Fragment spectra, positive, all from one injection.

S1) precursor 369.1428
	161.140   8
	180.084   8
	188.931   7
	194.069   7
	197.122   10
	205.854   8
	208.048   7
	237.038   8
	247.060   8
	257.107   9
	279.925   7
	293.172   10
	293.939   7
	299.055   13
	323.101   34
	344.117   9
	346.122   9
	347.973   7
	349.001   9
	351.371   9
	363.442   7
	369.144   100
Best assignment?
Tentative composition C18H22N2NaO5+. Another ion of the same compound would help confirm this. Elutes at 3.4 min.

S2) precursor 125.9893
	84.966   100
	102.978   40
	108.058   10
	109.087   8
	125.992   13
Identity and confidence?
Likely inorganic or metal-containing ion. Confidence 0.80. Elutes at 3.5 min.

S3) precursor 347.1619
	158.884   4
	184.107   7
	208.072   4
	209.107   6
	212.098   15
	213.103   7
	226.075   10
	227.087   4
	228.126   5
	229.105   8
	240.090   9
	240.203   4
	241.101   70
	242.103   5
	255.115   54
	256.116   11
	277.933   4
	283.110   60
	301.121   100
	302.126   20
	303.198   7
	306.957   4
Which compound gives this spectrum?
Tentative composition C18H23N2O5+. A better scan would help confirm this. Elutes at 3.5 min.

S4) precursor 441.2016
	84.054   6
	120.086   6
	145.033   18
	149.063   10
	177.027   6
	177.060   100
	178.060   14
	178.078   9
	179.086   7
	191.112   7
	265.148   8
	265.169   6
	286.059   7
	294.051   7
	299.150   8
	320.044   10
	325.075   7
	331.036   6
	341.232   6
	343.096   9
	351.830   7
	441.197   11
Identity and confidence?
Tentative composition C24H29N2O6+. Some main peaks are unassigned, so the spectrum may be mixed. Elutes at 3.5 min.

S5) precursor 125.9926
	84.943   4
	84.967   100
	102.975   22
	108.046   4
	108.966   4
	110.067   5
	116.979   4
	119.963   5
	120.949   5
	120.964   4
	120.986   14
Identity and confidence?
Likely inorganic or metal-containing ion. Confidence 0.80. Elutes at 3.4 min.

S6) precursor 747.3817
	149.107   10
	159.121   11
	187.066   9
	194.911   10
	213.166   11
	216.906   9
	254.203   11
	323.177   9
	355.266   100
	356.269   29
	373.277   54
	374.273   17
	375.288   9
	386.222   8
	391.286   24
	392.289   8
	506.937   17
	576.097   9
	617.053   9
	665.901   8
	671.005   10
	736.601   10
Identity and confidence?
Likely formula C36H58O16 ([M+H]+, ion C36H59O16+). Confidence 0.74. Elutes at 3.9 min.
Peak formulas, by exact mass: 213.166 C16H21+; 355.266 C24H35O2+; 373.277 C24H37O3+; 375.288 C24H39O3+; 391.286 C24H39O4+

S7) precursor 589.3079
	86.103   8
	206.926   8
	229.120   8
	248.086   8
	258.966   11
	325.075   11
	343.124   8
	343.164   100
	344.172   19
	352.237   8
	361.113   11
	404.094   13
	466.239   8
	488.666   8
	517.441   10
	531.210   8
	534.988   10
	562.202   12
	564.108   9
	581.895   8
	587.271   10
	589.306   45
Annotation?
Tentatively C=CC1=C(C)C(CC2=NC(=Cc3[nH]c(CC4NC(=O)C(C)=C4CC)c(C)c3CCC(=O)O)C(CCC(=O)O)=C2C)NC1=O (C33H40N4O6, [M+H]+). A better scan would help confirm this. Confidence 0.61. Elutes at 3.6 min.
Ranked candidates for C33H40N4O6 [M+H]+: C=CC1=C(C)C(CC2=NC(=Cc3[nH]c(CC4NC(=O)C(C)=C4CC)c(C)c3CCC(=O)O)C(CCC(=O)O)=C2C)NC1=O: 0.61; not listed: 0.39
Peak formulas, by exact mass: 343.164 C19H23N2O4+; 352.237 C22H30N3O+; 361.113 C16H17N4O6+; 466.239 C31H32NO3+; 589.306 precursor

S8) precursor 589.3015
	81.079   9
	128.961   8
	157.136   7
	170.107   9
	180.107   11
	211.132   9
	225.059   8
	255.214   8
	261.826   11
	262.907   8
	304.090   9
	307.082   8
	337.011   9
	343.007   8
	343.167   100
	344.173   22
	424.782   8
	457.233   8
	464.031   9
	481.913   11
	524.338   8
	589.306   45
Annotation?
Tentatively C=CC1=C(C)C(CC2=NC(=Cc3[nH]c(CC4NC(=O)C(C)=C4CC)c(C)c3CCC(=O)O)C(CCC(=O)O)=C2C)NC1=O (C33H40N4O6, [M+H]+). Class: Tetrapyrroles and derivatives. Confidence 0.67. Elutes at 3.6 min.
Ranked candidates for C33H40N4O6 [M+H]+: C=CC1=C(C)C(CC2=NC(=Cc3[nH]c(CC4NC(=O)C(C)=C4CC)c(C)c3CCC(=O)O)C(CCC(=O)O)=C2C)NC1=O: 0.67; not listed: 0.33
Peak formulas, by exact mass: 307.082 C16H11N4O3+; 457.233 C25H33N2O6+; 589.306 precursor

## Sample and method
Organism: Homo sapiens
Instrument: impact
Preparation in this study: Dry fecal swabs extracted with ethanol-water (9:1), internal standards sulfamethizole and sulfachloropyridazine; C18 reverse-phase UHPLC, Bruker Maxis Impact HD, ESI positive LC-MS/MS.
Sample: material: feces; time: day 2; extract: ethanol-water (9:1); method: C18 reverse phase, ESI positive, Maxis Impact HD; clinical group: healthy
Title: Malawi Legume Study
